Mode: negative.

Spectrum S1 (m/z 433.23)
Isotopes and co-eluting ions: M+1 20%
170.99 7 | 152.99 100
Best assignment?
Best ion formula, uncertain: C21H38O7P-. This scan alone may not settle the call. Retention 30.6 min. Energy setting: 35.

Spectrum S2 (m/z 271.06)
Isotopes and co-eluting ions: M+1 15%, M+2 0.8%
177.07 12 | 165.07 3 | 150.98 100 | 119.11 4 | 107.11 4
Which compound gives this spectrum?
Best ion formula, uncertain: C15H11O5-. This scan alone may not settle the call. Retention 30.7 min. Energy setting: 35.

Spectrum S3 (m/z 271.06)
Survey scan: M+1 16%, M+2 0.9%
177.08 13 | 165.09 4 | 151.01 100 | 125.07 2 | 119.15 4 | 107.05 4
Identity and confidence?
Best ion formula, uncertain: C15H11O5-. This scan alone may not settle the call. Retention 30.5 min. Energy setting: 35.

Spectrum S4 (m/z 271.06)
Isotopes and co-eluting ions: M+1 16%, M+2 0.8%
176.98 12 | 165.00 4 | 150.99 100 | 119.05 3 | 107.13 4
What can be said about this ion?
Best ion formula, uncertain: C15H11O5-. This scan alone may not settle the call. Retention 30.6 min. Energy setting: 35.

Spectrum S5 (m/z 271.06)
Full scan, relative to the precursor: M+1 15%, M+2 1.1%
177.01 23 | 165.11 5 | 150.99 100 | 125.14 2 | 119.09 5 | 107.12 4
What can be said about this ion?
Best ion formula, uncertain: C15H11O5-. This scan alone may not settle the call. Retention 31.2 min. Energy setting: 35.

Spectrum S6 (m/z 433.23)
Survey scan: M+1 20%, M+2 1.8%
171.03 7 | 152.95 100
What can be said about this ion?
Best ion formula, uncertain: C21H38O7P-. This scan alone may not settle the call. Retention 30.7 min. Energy setting: 35.

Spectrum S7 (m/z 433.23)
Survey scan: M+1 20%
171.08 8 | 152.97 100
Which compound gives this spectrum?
Best ion formula, uncertain: C21H38O7P-. This scan alone may not settle the call. Retention 30.7 min. Energy setting: 35.

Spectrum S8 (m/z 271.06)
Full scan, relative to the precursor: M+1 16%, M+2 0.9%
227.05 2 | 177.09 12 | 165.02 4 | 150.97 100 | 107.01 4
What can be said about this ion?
Best ion formula, uncertain: C15H11O5-. This scan alone may not settle the call. Retention 30.6 min. Energy setting: 35.

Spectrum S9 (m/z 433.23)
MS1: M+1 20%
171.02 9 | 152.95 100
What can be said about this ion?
Best ion formula, uncertain: C21H38O7P-. This scan alone may not settle the call. Retention 30.7 min. Energy setting: 35.

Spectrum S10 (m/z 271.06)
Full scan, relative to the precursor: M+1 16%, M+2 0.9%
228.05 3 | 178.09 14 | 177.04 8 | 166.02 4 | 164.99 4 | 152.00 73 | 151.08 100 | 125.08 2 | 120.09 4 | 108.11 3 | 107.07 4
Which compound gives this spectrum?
Best ion formula, uncertain: C15H11O5-. This scan alone may not settle the call. Retention 30.6 min. Energy setting: 35.

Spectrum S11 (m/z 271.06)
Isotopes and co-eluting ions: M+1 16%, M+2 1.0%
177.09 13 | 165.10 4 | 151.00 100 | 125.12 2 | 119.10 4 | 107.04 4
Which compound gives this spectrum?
Best ion formula, uncertain: C15H11O5-. This scan alone may not settle the call. Retention 30.6 min. Energy setting: 35.

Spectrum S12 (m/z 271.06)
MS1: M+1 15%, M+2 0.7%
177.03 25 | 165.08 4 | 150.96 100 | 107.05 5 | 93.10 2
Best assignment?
Best ion formula, uncertain: C15H11O5-. This scan alone may not settle the call. Retention 31.2 min. Energy setting: 35.

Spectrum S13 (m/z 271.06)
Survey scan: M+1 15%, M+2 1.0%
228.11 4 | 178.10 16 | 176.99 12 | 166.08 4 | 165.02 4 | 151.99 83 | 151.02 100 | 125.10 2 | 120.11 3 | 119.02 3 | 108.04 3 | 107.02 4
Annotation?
Best ion formula, uncertain: C15H11O5-. This scan alone may not settle the call. Retention 30.5 min. Energy setting: 35.

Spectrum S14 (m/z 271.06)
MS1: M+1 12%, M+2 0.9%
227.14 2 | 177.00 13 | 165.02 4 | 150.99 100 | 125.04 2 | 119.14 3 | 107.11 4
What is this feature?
Best ion formula, uncertain: C15H11O5-. This scan alone may not settle the call. Retention 30.7 min. Energy setting: 35.

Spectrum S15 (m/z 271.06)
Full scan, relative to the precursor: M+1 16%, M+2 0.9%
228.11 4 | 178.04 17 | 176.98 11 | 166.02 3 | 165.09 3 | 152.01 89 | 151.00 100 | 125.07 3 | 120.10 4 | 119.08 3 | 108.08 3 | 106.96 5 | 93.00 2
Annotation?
Best ion formula, uncertain: C15H11O5-. This scan alone may not settle the call. Retention 30.5 min. Energy setting: 35.

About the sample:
Listed for the study as a whole: Jatropha curcas, blank sample
Acquired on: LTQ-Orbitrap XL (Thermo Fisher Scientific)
Sample: tissue: fruit; dev stage: stage 1 (female flower-buds); organism: Jatropha curcas; isolate: KDRI2022_SE15_JC0001
Title: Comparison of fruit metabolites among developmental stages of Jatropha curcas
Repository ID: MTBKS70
